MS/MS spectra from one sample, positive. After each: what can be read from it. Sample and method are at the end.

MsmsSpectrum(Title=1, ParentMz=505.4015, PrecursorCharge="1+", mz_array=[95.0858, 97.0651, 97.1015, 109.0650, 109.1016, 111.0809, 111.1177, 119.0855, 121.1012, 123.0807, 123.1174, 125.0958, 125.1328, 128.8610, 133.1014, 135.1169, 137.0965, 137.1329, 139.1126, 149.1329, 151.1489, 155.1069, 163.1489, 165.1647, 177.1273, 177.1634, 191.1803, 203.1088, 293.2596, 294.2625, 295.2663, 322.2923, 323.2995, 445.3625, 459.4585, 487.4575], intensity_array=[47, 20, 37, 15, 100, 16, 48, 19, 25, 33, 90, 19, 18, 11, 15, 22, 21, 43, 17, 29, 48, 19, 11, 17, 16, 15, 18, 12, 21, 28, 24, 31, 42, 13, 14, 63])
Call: Tentative composition C30H53N2O4+. This scan alone may not settle the call. Confidence 0.79. RT 15.6 min.
Assigned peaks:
  95.0858 C7H11+
  97.0651 C6H9O+
  97.1015 C7H13+
  109.0650 C7H9O+
  109.1016 C8H13+
  111.0809 C7H11O+
  111.1177 C8H15+
  119.0855 C9H11+
  121.1012 C9H13+
  123.0807 C8H11O+
  123.1174 C9H15+
  125.0958 C8H13O+
  125.1328 C9H17+
  133.1014 C10H13+
  135.1169 C10H15+
  137.0965 C9H13O+
  137.1329 C10H17+
  139.1126 C9H15O+
  149.1329 C11H17+
  151.1489 C11H19+
  155.1069 C9H15O2+
  163.1489 C12H19+
  165.1647 C12H21+
  177.1273 C12H17O+
  191.1803 C14H23+
  293.2596 C18H33N2O+

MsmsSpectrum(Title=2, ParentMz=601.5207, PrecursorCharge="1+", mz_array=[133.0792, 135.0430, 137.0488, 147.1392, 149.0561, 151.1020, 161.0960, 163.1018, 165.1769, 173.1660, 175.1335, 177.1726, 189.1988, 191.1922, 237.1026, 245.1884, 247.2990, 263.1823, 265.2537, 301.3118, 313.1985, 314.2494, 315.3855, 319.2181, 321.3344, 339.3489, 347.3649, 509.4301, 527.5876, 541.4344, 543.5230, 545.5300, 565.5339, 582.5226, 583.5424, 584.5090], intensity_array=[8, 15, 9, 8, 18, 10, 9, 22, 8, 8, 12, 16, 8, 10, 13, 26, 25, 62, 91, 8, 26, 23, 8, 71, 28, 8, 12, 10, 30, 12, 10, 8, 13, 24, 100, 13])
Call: Composition C39H69O4+; not identified further. This scan alone may not settle the call. Some main peaks are unassigned, so the spectrum may be mixed. RT 15.5 min.

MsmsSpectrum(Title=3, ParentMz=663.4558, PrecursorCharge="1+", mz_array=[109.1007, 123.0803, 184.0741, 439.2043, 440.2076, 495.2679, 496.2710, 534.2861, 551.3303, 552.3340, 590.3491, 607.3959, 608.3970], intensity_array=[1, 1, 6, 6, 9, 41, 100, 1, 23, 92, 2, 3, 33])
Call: Likely Tris(2,4-di-tert-butylphenyl)phosphate, CC(C)(C)c1ccc(OP(=O)(Oc2ccc(C(C)(C)C)cc2C(C)(C)C)Oc2ccc(C(C)(C)C)cc2C(C)(C)C)c(C(C)(C)C)c1 (C42H63O4P, [M+H]+). RT 15.5 min.

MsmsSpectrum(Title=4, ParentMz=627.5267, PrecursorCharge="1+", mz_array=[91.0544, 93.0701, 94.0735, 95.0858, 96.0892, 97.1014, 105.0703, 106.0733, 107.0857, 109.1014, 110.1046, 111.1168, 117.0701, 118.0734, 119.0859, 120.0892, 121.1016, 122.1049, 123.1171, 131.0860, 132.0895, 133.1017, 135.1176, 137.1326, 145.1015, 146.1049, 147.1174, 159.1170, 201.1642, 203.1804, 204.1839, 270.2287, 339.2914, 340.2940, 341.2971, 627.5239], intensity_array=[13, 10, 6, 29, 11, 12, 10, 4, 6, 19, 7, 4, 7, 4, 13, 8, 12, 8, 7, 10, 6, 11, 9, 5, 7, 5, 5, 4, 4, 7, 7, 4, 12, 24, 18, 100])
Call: By mass alone: 159.1170 C12H15+, 147.1174 C11H15+, 145.1015 C11H13+, 137.1326 C10H17+, 135.1176 C10H15+, 133.1017 C10H13+, 131.0860 C10H11+, 123.1171 C9H15+, 121.1016 C9H13+, 119.0859 C9H11+, 117.0701 C9H9+, 111.1168 C8H15+, 109.1014 C8H13+, 107.0857 C8H11+, 105.0703 C8H9+, 97.1014 C7H13+, 95.0858 C7H11+, 93.0701 C7H9+, 91.0544 C7H7+. Commonly read as 91.0544 (benzyl or tropylium), though other structures fit. No confident formula. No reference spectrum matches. RT 15.3 min.

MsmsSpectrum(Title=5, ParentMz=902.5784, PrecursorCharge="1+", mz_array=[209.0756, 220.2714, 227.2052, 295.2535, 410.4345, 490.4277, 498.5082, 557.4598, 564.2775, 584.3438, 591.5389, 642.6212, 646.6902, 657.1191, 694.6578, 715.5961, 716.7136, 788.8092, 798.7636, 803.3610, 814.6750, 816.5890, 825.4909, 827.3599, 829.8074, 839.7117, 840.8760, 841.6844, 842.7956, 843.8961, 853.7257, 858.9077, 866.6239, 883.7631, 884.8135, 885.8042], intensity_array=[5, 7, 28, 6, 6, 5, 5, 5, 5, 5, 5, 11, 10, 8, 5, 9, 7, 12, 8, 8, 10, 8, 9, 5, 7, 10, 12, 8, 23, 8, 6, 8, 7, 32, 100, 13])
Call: Tentative composition C47H85NO13P+. Some main peaks are unassigned, so the spectrum may be mixed. RT 15.4 min.

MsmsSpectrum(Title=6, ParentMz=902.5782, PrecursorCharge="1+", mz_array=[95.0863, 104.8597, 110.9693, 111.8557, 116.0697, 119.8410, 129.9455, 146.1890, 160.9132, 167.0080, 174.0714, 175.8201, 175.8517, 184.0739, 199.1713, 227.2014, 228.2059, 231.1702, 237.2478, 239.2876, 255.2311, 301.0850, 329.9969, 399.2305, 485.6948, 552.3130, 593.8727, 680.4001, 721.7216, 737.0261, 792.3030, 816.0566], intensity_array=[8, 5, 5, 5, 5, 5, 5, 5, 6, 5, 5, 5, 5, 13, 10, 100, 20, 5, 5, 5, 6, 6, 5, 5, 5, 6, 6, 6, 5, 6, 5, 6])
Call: A weak lead: PI 38:5, C47H81O13P, [M+NH4]+. Confidence 0.56. RT 15.3 min.
Assigned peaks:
  95.0863 C7H11+
  184.0739 C5H15NO4P+
  227.2014 C14H27O2+
  301.0850 C13H18O6P+
  399.2305 C21H36O5P+
  552.3130 C29H47NO7P+

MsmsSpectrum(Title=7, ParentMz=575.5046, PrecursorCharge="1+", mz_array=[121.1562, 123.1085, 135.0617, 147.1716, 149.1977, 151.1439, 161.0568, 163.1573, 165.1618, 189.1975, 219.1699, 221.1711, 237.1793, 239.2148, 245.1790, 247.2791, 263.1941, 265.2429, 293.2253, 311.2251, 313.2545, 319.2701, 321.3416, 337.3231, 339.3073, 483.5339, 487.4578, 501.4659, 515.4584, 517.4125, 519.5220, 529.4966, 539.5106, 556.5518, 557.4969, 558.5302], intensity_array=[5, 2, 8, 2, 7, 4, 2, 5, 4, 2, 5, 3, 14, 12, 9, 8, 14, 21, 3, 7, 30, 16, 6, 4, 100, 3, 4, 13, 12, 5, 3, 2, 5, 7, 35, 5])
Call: Tentative composition C37H67O4+. Some main peaks are unassigned, so the spectrum may be mixed. RT 15.6 min.

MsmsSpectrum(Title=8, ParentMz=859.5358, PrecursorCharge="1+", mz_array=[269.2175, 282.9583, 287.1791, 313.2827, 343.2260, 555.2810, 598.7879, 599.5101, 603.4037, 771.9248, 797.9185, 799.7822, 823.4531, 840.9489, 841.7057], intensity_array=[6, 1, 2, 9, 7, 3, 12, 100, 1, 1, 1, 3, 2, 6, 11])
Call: Composition C45H80O13P+; not identified further. RT 15.3 min.

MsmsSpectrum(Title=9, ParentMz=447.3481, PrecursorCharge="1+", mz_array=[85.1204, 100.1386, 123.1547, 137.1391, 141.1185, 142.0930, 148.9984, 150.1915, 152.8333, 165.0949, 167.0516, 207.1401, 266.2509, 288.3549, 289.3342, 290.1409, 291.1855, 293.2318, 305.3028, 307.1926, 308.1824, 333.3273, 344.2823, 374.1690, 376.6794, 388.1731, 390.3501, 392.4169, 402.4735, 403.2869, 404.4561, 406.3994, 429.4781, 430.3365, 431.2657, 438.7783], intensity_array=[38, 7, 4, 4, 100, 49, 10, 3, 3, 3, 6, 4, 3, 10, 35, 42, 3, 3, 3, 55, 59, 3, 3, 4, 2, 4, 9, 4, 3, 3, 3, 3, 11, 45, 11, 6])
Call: Tentative composition C28H47O4+. Some main peaks are unassigned, so the spectrum may be mixed. RT 15.5 min.

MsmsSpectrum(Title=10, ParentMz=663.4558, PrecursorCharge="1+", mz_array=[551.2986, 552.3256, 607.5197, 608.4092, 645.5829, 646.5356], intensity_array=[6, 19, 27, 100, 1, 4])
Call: Composition C42H64O4P+; not identified further. This scan alone may not settle the call. RT 15.5 min.

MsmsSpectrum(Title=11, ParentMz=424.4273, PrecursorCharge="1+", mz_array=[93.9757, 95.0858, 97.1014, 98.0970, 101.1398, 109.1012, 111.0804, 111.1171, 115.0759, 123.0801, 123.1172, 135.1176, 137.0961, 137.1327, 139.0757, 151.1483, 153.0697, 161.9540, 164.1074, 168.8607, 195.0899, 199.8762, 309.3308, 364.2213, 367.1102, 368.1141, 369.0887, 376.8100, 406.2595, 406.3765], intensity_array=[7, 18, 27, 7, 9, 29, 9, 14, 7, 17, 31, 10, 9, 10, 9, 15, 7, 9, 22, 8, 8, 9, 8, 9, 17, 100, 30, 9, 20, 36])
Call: By mass alone: 151.1483 C11H19+, 137.1327 C10H17+, 135.1176 C10H15+, 123.1172 C9H15+, 115.0759 C6H11O2+, 111.1171 C8H15+, 109.1012 C8H13+, 98.0970 C6H12N+, 97.1014 C7H13+, 95.0858 C7H11+. No confident formula. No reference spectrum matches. RT 15.4 min.

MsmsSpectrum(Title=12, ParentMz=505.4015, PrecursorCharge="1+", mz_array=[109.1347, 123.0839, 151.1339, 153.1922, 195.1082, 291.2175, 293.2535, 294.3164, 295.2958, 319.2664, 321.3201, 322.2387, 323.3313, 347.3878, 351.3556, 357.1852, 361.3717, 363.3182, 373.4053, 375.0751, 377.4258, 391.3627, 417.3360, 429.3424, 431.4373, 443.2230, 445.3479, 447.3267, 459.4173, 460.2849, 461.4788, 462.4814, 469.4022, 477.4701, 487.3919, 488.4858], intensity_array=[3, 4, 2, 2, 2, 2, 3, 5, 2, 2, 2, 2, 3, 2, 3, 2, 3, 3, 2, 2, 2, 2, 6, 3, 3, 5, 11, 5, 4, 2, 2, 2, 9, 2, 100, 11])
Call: Tentative composition C30H53N2O4+. Confidence 0.80. RT 15.6 min.
Assigned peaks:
  294.3164 C20H40N+
  487.3919 C30H51N2O3+ (H2O lost)

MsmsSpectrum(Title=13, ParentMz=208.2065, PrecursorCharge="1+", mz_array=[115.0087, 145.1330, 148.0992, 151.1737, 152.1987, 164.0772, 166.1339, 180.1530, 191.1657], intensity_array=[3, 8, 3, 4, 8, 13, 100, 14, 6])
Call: Tentative composition C14H26N+. Some main peaks are unassigned, so the spectrum may be mixed. RT 15.2 min.

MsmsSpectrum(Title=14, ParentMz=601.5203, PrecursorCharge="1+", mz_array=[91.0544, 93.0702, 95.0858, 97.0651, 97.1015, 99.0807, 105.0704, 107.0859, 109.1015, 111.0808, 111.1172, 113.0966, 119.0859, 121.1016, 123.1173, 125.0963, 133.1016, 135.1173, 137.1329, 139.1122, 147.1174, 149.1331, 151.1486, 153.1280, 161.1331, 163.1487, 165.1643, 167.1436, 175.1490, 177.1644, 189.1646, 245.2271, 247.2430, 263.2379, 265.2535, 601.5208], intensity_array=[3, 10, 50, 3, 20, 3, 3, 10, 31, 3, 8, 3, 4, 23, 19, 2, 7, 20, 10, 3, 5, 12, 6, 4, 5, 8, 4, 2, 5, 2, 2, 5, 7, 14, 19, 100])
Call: Likely formula C39H70O5 ([M+H-H2O]+, ion C39H69O4+). Confidence 0.84. RT 15.6 min.
Assigned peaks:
  91.0544 C7H7+
  93.0702 C7H9+
  95.0858 C7H11+
  97.0651 C6H9O+
  97.1015 C7H13+
  99.0807 C6H11O+
  105.0704 C8H9+
  107.0859 C8H11+
  109.1015 C8H13+
  111.0808 C7H11O+
  111.1172 C8H15+
  113.0966 C7H13O+
  119.0859 C9H11+
  121.1016 C9H13+
  123.1173 C9H15+
  133.1016 C10H13+
  135.1173 C10H15+
  137.1329 C10H17+
  139.1122 C9H15O+
  147.1174 C11H15+
  149.1331 C11H17+
  151.1486 C11H19+
  153.1280 C10H17O+
  161.1331 C12H17+
  163.1487 C12H19+
  165.1643 C12H21+
  175.1490 C13H19+
  177.1644 C13H21+
  245.2271 C18H29+
  247.2430 C18H31+
  263.2379 C18H31O+
  265.2535 C18H33O+
  601.5208 C39H69O4+ (precursor)

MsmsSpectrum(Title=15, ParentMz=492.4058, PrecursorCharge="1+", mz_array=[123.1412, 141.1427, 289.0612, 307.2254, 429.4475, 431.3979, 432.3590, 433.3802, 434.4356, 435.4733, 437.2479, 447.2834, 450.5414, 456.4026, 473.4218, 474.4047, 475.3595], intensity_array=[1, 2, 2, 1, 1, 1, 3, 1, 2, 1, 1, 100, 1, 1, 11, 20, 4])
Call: Composition C30H54NO4+; not identified further. This scan alone may not settle the call. Some main peaks are unassigned, so the spectrum may be mixed. RT 15.6 min.

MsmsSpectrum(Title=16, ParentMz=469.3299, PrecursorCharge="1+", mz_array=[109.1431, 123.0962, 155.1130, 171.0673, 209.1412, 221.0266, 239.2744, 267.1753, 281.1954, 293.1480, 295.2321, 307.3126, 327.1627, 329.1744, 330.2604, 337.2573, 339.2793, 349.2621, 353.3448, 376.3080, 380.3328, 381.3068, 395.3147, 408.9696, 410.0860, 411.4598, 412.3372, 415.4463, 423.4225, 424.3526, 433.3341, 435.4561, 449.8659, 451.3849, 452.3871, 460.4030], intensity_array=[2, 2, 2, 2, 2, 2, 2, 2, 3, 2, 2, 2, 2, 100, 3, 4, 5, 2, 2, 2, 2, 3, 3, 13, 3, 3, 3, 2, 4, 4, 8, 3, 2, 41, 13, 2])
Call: Likely formula C28H46O4 ([M+Na]+, ion C28H46NaO4+). Confidence 0.71. RT 15.5 min.
Assigned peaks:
  329.1744 C18H26NaO4+
  433.3341 C27H45O4+ (CHNa lost)

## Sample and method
Species: Homo sapiens
Mass spectrometer: LTQ Orbitrap Velos
Strain: HEK293T-ACE2
Treatment: SARS-CoV-2 infection (USA-WA1/2020)
Time: 24 h
Material: cells
Project: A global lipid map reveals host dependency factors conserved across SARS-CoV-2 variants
